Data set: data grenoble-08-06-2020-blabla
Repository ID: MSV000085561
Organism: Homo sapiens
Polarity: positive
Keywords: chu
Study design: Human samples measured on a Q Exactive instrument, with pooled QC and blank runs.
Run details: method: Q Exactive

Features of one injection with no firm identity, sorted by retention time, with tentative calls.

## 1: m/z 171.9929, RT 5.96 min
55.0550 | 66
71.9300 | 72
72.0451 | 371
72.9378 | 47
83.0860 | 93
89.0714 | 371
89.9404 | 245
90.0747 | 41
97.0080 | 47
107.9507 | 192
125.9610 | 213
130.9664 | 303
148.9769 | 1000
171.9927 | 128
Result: Reads as inorganic or metal-containing ion.

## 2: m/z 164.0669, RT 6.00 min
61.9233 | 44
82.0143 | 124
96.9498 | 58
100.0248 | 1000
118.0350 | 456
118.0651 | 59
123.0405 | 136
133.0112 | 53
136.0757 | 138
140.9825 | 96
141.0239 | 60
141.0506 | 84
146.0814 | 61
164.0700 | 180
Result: Likely magnesium adduct ion: MgC6H10N3O+.

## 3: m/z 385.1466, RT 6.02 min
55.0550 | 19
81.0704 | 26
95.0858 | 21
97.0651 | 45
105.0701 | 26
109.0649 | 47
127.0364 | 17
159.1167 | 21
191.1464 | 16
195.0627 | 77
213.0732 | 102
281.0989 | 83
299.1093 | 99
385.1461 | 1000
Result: Tentatively CC(O)CC(=O)OC(C)CC(=O)OC(C)CC(=O)OC(C)CC(=O)O (C16H26O9, [M+Na]+).
Ranked candidates for C16H26O9 [M+Na]+: CC(O)CC(=O)OC(C)CC(=O)OC(C)CC(=O)OC(C)CC(=O)O (0.55); none of these (0.45)
Peaks: 385.1461 C16H26NaO9+ precursor; 213.0732 C8H14NaO5+ loss of C8H12O4; 195.0627 C8H12NaO4+ loss of C8H14O5; 159.1167 C12H15+; 127.0364 C4H8NaO3+; 109.0649 C7H9O+; 105.0701 C8H9+; 97.0651 C6H9O+; 95.0858 C7H11+; 81.0704 C6H9+; 55.0550 C4H7+

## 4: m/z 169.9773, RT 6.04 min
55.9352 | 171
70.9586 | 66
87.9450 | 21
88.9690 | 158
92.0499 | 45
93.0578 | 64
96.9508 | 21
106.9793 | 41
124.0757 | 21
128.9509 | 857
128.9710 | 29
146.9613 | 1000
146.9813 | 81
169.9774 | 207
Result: Reads as inorganic or metal-containing ion.

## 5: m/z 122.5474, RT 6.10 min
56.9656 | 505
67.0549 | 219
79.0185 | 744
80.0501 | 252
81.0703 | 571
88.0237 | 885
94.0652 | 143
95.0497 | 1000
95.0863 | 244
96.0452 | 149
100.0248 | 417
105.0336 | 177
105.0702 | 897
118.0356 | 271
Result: No annotation.

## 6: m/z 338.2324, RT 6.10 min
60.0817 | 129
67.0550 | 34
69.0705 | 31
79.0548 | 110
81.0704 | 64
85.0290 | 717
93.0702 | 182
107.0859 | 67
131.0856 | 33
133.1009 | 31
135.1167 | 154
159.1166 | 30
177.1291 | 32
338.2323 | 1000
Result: Likely formula C19H31NO4 ([M+H]+, ion C19H32NO4+).
Peaks: 338.2323 C19H32NO4+ precursor; 159.1166 C12H15+ loss of C7H17NO4; 135.1167 C10H15+; 133.1009 C10H13+; 131.0856 C10H11+; 107.0859 C8H11+; 93.0702 C7H9+; 85.0290 C4H5O2+; 81.0704 C6H9+; 79.0548 C6H7+; 69.0705 C5H9+; 67.0550 C5H7+; 60.0817 C3H10N+

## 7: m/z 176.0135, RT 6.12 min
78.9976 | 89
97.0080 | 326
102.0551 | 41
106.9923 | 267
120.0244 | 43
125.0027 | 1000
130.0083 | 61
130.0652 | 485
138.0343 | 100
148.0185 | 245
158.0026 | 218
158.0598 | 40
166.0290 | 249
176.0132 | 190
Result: Losses from the precursor: H2O to 158.0026, CO to 148.0185.

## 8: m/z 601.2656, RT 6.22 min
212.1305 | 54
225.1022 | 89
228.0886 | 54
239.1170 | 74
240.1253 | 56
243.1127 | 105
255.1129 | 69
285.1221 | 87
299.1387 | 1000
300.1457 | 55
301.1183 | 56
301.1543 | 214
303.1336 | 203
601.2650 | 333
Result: The ion is C33H37N4O7+.

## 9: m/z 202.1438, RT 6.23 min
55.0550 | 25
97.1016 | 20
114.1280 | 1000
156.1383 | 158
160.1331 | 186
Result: [M+H]+ of C10H19NO3, probably N-Acetylaminooctanoic acid, CCCCCCC(NC(C)=O)C(=O)O. Class: Carboxylic acids and derivatives.
Ranked candidates for C10H19NO3 [M+H]+: N-Acetylaminooctanoic acid, CCCCCCC(NC(C)=O)C(=O)O (0.73); none of these (0.27)
Peaks: 160.1331 C8H18NO2+ loss of C2H2O; 156.1383 C9H18NO+ loss of CH2O2; 114.1280 C7H16N+ loss of C3H4O3

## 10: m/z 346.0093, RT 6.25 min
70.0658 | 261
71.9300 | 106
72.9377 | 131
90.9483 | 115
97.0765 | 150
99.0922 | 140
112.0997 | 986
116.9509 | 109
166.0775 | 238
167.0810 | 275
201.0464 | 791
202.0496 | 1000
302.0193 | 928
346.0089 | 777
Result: Small ions: 99.0922 C5H11N2+, 97.0765 C5H9N2+, 70.0658 C4H8N+.

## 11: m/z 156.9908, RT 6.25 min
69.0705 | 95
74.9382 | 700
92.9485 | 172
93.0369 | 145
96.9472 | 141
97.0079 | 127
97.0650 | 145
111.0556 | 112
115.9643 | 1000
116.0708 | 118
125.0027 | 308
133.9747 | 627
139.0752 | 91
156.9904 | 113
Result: Reads as inorganic or metal-containing ion.

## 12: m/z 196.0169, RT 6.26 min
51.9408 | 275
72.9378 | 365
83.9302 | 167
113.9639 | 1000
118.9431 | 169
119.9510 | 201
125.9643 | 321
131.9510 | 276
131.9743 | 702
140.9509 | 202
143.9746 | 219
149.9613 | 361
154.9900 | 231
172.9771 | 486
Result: Reads as inorganic or metal-containing ion.

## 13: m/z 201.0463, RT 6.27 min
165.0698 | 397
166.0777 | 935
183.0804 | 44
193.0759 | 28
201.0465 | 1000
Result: Tentatively 4-Chlorobenzhydrol, OC(c1ccccc1)c1ccc(Cl)cc1 (C13H11ClO, [M+H-H2O]+). Class: Benzene and substituted derivatives.
Ranked candidates for C13H11ClO [M+H-H2O]+: 4-Chlorobenzhydrol, OC(c1ccccc1)c1ccc(Cl)cc1 (0.56); none of these (0.44)
Peaks: 201.0465 C13H10Cl+ precursor; 166.0777 C13H10+•; 165.0698 C13H9+ loss of HCl

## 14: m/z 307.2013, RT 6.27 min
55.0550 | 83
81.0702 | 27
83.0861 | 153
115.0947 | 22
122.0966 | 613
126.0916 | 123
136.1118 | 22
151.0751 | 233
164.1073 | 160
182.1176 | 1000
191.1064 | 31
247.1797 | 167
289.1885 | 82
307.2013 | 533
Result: Tentative composition C17H27N2O3+.
Peaks: 307.2013 C17H27N2O3+ precursor; 182.1176 C10H16NO2+ loss of C7H11NO; 164.1073 C10H14NO+ loss of C7H13NO2; 151.0751 C9H11O2+ loss of C8H16N2O; 126.0916 C7H12NO+ loss of C10H15NO2; 122.0966 C8H12N+ loss of C9H15NO3; 83.0861 C6H11+; 55.0550 C4H7+

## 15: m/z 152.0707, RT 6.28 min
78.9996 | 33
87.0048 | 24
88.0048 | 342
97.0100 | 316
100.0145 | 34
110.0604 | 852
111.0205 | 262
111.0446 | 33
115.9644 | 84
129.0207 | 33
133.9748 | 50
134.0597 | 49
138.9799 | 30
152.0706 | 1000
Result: Acetaminophen, CC(=O)Nc1ccc(O)cc1; C8H9NO2, [M+H]+. No standard was run.
